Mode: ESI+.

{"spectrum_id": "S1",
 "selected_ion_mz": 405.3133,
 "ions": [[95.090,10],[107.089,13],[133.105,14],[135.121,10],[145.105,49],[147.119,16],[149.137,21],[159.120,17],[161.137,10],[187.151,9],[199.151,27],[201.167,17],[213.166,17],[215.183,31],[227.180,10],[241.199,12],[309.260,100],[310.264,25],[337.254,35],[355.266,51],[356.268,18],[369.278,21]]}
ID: Best ion formula, uncertain: C27H42NaO+. This ion alone may not settle the call. It comes off at 405 s.

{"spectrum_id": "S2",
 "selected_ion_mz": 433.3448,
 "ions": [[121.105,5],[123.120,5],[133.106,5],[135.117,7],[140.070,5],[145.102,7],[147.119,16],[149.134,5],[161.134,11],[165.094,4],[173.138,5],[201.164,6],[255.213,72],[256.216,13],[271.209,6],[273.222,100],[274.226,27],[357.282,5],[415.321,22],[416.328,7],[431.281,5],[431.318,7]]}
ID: Formula candidates: C26H45N2O3+, score 0.61. If right, neutral C26H44N2O3, [M+H]+. Under C26H45N2O3+: fragment formulas: 357.282 C24H37O2+, 273.222 C19H29O+, 271.209 C19H27O+, 255.213 C19H27+, 201.164 C15H21+, 161.134 C12H17+, 149.134 C11H17+, 147.119 C11H15+, 145.102 C11H13+, 140.070 C7H10NO2+, 135.117 C10H15+. It comes off at 428 s.

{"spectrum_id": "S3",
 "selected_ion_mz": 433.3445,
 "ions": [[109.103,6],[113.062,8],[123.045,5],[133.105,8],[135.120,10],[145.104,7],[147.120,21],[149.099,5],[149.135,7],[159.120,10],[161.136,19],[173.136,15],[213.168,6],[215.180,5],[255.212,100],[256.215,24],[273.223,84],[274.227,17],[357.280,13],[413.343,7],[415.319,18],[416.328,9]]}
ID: Fragments with one fitting formula: 149.135 C11H17+, 113.062 C6H9O2+, 109.103 C8H13+. Formula candidates: C26H45N2O3+, score 0.32. It comes off at 433 s.

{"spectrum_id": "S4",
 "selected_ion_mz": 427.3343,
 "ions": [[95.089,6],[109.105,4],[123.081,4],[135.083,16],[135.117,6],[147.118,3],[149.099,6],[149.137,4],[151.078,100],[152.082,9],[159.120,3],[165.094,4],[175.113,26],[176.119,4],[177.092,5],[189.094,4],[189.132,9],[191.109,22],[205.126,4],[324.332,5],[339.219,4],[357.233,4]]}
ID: Best ion formula, uncertain: C27H43N2O2+. Much of the strong signal is not assigned to this ion. It comes off at 434 s.

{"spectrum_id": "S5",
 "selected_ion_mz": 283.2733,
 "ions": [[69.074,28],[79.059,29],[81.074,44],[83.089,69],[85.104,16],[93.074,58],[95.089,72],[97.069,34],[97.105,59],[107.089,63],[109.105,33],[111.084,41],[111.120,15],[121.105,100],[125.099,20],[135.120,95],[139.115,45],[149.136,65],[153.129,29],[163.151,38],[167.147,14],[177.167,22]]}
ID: Not annotated. It comes off at 437 s.

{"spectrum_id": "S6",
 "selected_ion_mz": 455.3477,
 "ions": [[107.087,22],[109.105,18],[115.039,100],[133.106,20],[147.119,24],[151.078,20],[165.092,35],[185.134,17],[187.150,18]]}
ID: Fragments with one fitting formula: 147.119 C11H15+, 107.087 C8H11+. It comes off at 442 s.

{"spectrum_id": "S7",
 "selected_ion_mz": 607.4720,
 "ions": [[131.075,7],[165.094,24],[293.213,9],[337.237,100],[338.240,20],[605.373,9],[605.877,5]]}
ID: A weak lead: FA 18:3 methyl ester, C19H32O2, [2M+Na]+. This ion alone may not settle the call. It comes off at 449 s.

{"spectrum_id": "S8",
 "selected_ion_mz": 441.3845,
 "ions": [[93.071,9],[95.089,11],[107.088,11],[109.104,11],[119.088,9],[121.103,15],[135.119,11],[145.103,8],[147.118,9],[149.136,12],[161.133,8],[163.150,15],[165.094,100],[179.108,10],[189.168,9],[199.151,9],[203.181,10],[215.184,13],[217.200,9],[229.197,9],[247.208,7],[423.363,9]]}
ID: Fragments with one fitting formula: 163.150 C12H19+, 161.133 C12H17+, 147.118 C11H15+, 145.103 C11H13+, 121.103 C9H13+, 93.071 C7H9+. It comes off at 452 s.

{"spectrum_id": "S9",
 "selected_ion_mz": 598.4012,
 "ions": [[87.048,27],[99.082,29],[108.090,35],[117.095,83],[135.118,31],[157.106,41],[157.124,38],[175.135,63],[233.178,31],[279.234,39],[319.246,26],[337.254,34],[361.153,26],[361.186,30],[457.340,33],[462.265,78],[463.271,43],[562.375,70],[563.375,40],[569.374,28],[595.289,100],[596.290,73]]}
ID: Fragments with one fitting formula: 135.118 C10H15+. It comes off at 452 s.

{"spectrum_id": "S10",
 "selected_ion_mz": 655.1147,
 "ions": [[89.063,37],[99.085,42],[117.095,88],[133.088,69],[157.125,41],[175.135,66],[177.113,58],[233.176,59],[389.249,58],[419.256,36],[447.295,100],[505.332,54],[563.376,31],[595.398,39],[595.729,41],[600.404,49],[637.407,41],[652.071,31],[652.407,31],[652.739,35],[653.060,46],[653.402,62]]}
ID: Unassigned. It comes off at 524 s.

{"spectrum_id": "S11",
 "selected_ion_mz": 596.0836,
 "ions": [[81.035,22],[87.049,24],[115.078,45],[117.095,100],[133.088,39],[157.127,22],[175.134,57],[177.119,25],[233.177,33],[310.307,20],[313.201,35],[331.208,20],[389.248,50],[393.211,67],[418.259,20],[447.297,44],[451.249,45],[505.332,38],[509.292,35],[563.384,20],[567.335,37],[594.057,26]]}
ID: Fragments with one fitting formula: 81.035 C5H5O+. It comes off at 532 s.

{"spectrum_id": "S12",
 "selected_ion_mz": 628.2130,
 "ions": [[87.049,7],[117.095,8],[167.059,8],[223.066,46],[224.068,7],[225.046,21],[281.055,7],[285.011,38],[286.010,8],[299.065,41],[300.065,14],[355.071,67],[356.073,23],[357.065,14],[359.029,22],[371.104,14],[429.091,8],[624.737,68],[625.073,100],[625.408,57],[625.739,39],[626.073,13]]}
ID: Likely siloxane background ion. This scan alone may not settle the call. It comes off at 546 s.

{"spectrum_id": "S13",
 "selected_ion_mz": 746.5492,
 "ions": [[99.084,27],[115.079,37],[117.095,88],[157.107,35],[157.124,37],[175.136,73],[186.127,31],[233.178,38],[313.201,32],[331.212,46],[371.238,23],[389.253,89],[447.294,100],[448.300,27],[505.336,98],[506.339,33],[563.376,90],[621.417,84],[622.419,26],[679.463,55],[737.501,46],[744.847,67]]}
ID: Fragments with one fitting formula: 157.124 C9H17O2+. It comes off at 562 s.

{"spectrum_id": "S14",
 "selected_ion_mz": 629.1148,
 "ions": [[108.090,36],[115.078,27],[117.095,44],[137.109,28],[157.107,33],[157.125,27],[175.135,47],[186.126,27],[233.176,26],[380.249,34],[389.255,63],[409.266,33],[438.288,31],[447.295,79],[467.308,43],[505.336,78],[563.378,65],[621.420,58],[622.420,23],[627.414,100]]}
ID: Fragments with one fitting formula: 157.125 C9H17O2+, 137.109 C8H13N2+. It comes off at 628 s.

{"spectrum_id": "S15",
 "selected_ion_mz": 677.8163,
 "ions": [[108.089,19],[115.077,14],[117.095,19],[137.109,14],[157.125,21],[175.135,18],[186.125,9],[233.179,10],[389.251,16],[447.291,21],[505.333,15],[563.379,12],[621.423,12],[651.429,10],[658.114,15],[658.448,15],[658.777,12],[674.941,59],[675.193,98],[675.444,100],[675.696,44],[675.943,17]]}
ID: Fragments with one fitting formula: 137.109 C8H13N2+, 115.077 C6H11O2+. It comes off at 630 s.

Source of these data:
Organism or sample type: Mus musculus
Instrument: impact
Method: LC-MS C18 positive ESI, maXis Impact
Extract: 50% methanol
Treatment: uninfected control
Latitude and longitude as deposited: 32.84 N, 117.26 W
Time: day 64 post-infection
Material: feces
Infection phase: post
Health: healthy
MassIVE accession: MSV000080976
